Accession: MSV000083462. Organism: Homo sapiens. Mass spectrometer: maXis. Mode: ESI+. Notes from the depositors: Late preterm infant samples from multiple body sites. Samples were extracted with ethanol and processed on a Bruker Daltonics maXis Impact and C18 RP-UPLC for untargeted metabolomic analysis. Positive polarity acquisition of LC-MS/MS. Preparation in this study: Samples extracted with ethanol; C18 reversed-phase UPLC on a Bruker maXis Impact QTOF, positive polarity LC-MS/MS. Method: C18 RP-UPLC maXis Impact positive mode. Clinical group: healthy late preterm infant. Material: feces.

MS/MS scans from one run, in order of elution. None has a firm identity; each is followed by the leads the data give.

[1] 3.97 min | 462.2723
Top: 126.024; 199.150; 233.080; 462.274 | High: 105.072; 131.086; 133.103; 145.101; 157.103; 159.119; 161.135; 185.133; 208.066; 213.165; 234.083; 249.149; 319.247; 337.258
Ion formula probably C26H40NO4S+. Confidence 0.64.
Peaks: 105.072: C5H13S+; 126.024: C2H8NO3S+; 131.086: C10H11+; 145.101: C11H13+; 157.103: C12H13+; 185.133: C14H17+; 208.066: C7H14NO4S+; 213.165: C16H21+; 233.080: C13H13O4+; 319.247: C21H35S+; 337.258: C21H37OS+

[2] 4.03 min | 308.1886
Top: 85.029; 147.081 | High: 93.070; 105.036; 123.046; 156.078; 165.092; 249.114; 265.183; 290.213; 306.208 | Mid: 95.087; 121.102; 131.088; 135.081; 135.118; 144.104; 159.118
Ion formula probably C17H26NO4+. A better scan would help confirm this. Confidence 0.71.
Peaks: 85.029: C4H5O2+; 93.070: C7H9+; 95.087: C7H11+; 121.102: C9H13+; 135.081: C9H11O+; 135.118: C10H15+; 144.104: C7H14NO2+; 147.081: C10H11O+; 159.118: C12H15+; 165.092: C10H13O2+; 249.114: C14H17O4+ (C3H9N lost); 265.183: C16H25O3+ (HNCO lost)

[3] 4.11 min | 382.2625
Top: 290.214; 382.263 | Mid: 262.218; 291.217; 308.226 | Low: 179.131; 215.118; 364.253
Ion formula probably C21H36NO5+. Confidence 0.67.
Chance of each structure for C21H35NO5 [M+H]+: 2,3-dihydroxypropyl 4-(11-hydroxyundecylamino)benzoate, O=C(OCC(O)CO)c1ccc(NCCCCCCCCCCCO)cc1, p=0.15; not listed, p=0.85
Peaks: 262.218: C17H28NO+; 290.214: C18H28NO2+ (C3H8O3 lost); 308.226: C18H30NO3+ (C3H6O2 lost); 364.253: C21H34NO4+ (H2O lost); 382.263: C21H36NO5+ (precursor)

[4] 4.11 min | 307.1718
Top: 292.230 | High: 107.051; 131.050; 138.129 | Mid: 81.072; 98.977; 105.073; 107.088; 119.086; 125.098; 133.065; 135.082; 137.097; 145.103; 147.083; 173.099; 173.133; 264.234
Ion formula C21H23O2+; adduct and structure open. A better scan would help confirm this. Some main peaks are unassigned, so the spectrum may be mixed.

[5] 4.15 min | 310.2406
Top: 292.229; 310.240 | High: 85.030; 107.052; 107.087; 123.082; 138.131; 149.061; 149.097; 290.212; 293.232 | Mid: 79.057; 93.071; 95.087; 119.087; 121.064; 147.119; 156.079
Ion formula probably C18H32NO3+. Confidence 0.54.
Peaks: 85.030: C4H5O2+; 93.071: C7H9+; 95.087: C7H11+; 107.087: C8H11+; 119.087: C9H11+; 121.064: C8H9O+; 123.082: C8H11O+; 149.061: C9H9O2+; 149.097: C10H13O+; 292.229: C18H30NO2+ (H2O lost); 310.240: C18H32NO3+ (precursor)

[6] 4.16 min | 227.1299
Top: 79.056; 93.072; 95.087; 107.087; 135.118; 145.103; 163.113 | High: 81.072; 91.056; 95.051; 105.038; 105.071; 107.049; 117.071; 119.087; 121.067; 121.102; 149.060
Ion C12H19O4+, likely [M+H]+ of C12H18O4; structure open. A better scan would help confirm this. Confidence 0.81.
Peaks: 79.056: C6H7+; 93.072: C7H9+; 95.051: C6H7O+; 95.087: C7H11+; 105.071: C8H9+; 107.049: C7H7O+; 107.087: C8H11+; 117.071: C9H9+; 119.087: C9H11+; 121.102: C9H13+; 135.118: C10H15+ (C2H4O4 lost); 145.103: C11H13+ (CH6O4 lost); 149.060: C9H9O2+ (C3H10O2 lost); 163.113: C11H15O+ (CH2O2 + H2O lost)

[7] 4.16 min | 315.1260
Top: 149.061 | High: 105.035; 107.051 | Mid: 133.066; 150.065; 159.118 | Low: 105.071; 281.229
[M+H]+ of C18H18O5, probably Diethylene glycol dibenzoate, O=C(OCCOCCOC(=O)c1ccccc1)c1ccccc1. Class: Benzene and substituted derivatives. Confidence 0.89.
Chance of each structure for C18H18O5 [M+H]+: Diethylene glycol dibenzoate, O=C(OCCOCCOC(=O)c1ccccc1)c1ccccc1, p=0.89; not listed, p=0.11
Peaks: 105.035: C7H5O+ benzoyl; 107.051: C7H7O+; 133.066: C9H9O+; 149.061: C9H9O2+; 159.118: C12H15+

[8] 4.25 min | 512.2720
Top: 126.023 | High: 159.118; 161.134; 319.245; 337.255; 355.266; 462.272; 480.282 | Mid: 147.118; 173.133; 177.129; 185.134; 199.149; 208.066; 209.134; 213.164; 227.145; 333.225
Ion formula C26H42NO7S+; adduct and structure open. Class: Steroids and steroid derivatives. A better scan would help confirm this. Confidence 0.97.
Peaks: 126.023: C2H8NO3S+; 147.118: C11H15+; 159.118: C12H15+; 161.134: C12H17+; 173.133: C13H17+; 177.129: C12H17O+; 185.134: C14H17+; 199.149: C15H19+; 208.066: C7H14NO4S+; 209.134: C16H17+; 213.164: C16H21+
